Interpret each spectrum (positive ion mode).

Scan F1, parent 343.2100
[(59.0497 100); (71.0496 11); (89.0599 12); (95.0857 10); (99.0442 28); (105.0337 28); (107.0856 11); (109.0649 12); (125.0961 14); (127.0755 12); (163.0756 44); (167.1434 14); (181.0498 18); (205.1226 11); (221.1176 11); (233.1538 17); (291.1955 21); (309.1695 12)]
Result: Tentative composition C18H31O6+. Retention time: 159 s.
Peak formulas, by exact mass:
- 309.1695: C17H25O5+ (loss of CH6O)
- 233.1538: C15H21O2+ (loss of C3H10O4)
- 181.0498: C9H9O4+ (loss of C9H22O2)
- 167.1434: C11H19O+ (loss of C7H12O5)
- 163.0756: C10H11O2+ (loss of C8H20O4)
- 127.0755: C7H11O2+
- 125.0961: C8H13O+
- 109.0649: C7H9O+
- 107.0856: C8H11+
- 105.0337: C7H5O+
- 99.0442: C5H7O2+
- 95.0857: C7H11+
- 89.0599: C4H9O2+
- 71.0496: C4H7O+
- 59.0497: C3H7O+

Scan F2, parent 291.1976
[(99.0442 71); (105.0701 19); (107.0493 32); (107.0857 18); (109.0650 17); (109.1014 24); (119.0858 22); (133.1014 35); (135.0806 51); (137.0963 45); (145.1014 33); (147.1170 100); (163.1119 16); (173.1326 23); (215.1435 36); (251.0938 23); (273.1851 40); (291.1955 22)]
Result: Tentative composition C18H27O3+. Retention time: 159 s.
Peak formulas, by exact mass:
- 291.1955: precursor
- 273.1851: C18H25O2+ (loss of H2O)
- 215.1435: C15H19O+ (loss of C3H8O2)
- 173.1326: C13H17+ (loss of C5H10O3)
- 163.1119: C11H15O+ (loss of C7H12O2)
- 147.1170: C11H15+ (loss of C7H12O3)
- 145.1014: C11H13+ (loss of C7H14O3)
- 137.0963: C9H13O+ (loss of C9H14O2)
- 135.0806: C9H11O+ (loss of C9H16O2)
- 133.1014: C10H13+ (loss of C8H14O3)
- 119.0858: C9H11+ (loss of C9H16O3)
- 109.1014: C8H13+ (loss of C10H14O3)
- 109.0650: C7H9O+ (loss of C11H18O2)
- 107.0857: C8H11+ (loss of C10H16O3)
- 107.0493: C7H7O+ (loss of C11H20O2)
- 105.0701: C8H9+ (loss of C10H18O3)
- 99.0442: C5H7O2+ (loss of C13H20O)

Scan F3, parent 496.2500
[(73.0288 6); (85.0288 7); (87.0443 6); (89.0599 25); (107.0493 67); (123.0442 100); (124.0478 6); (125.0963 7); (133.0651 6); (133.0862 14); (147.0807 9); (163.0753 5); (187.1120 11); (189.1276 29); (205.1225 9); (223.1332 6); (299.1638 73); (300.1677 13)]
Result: C25H38NO9+; most likely C25H34O9 as [M+NH4]+. No structure assigned. Retention time: 158 s.
Peak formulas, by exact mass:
- 299.1638: C19H23O3+ (loss of C6H15NO6)
- 223.1332: C13H19O3+
- 205.1225: C13H17O2+
- 189.1276: C13H17O+
- 187.1120: C13H15O+
- 163.0753: C10H11O2+
- 147.0807: C10H11O+
- 133.0862: C6H13O3+
- 133.0651: C9H9O+
- 125.0963: C8H13O+
- 123.0442: C7H7O2+
- 107.0493: C7H7O+
- 89.0599: C4H9O2+
- 87.0443: C4H7O2+
- 85.0288: C4H5O2+
- 73.0288: C3H5O2+

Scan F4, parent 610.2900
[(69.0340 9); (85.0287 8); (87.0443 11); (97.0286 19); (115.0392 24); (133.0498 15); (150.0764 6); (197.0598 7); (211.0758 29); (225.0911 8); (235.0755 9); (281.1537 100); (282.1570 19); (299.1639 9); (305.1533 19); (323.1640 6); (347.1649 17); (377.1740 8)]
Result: Tentatively Aceroside III, OCC1(O)COC(OCC2OC(OC3CCCCc4ccc(O)c(c4)Oc4ccc(cc4)CC3)C(O)C(O)C2O)C1O or a related isomer (C30H40O12, [M+NH4]+). Retention time: 158 s.
Peak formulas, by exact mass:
- 323.1640: C21H23O3+
- 305.1533: C21H21O2+
- 299.1639: C19H23O3+
- 281.1537: C19H21O2+
- 235.0755: C16H11O2+
- 225.0911: C15H13O2+
- 211.0758: C14H11O2+
- 197.0598: C13H9O2+
- 150.0764: C5H12NO4+
- 133.0498: C5H9O4+
- 115.0392: C5H7O3+
- 97.0286: C5H5O2+
- 87.0443: C4H7O2+
- 85.0287: C4H5O2+
- 69.0340: C4H5O+
Ranked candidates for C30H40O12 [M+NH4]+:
- Aceroside III, OCC1(O)COC(OCC2OC(OC3CCCCc4ccc(O)c(c4)Oc4ccc(cc4)CC3)C(O)C(O)C2O)C1O, p=0.34
- OCC1(O)COC(OCC2OC(OC3CCCCc4ccc(O)c(c4)Oc4cccc(c4)CC3)C(O)C(O)C2O)C1O, p=0.13
- other, p=0.53

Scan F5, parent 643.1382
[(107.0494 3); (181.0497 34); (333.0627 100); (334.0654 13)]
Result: Tentatively Sulfadimethoxine, COc1cc(NS(=O)(=O)c2ccc(N)cc2)nc(OC)n1 (C12H14N4O4S, [2M+Na]+). Likely class: Benzene and substituted derivatives. Another ion of the same compound would help confirm this. Retention time: 156 s.

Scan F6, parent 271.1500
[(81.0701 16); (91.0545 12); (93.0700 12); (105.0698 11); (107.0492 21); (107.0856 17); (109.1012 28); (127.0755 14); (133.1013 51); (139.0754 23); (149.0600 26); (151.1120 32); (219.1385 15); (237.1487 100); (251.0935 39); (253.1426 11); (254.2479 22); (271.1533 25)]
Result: Fragments with one fitting formula: 133.1013 C10H13+, 109.1012 C8H13+, 107.0856 C8H11+, 105.0698 C8H9+, 93.0700 C7H9+, 91.0545 C7H7+, 81.0701 C6H9+. Retention time: 157 s.

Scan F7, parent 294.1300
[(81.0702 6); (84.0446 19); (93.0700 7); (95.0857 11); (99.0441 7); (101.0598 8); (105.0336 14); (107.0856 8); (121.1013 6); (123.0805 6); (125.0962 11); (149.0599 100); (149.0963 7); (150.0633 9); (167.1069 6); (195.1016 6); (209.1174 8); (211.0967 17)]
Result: Fragments with one fitting formula: 121.1013 C9H13+, 107.0856 C8H11+, 95.0857 C7H11+, 93.0700 C7H9+, 84.0446 C4H6NO+, 81.0702 C6H9+. Tentative formulas, best first: C10H20N3O7+, score 0.24. Retention time: 158 s.

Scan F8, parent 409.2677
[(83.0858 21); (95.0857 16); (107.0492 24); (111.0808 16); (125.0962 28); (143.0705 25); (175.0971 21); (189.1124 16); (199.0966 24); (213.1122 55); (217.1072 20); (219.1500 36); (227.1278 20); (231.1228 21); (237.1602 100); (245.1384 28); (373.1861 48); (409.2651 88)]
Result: Fragments with one fitting formula: 95.0857 C7H11+, 83.0858 C6H11+. Retention time: 158 s.

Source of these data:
Species: Homo sapiens
MS platform: Q Exactive
Extract: ethanol-water (9:1)
Material: feces
Time: day 14
Method: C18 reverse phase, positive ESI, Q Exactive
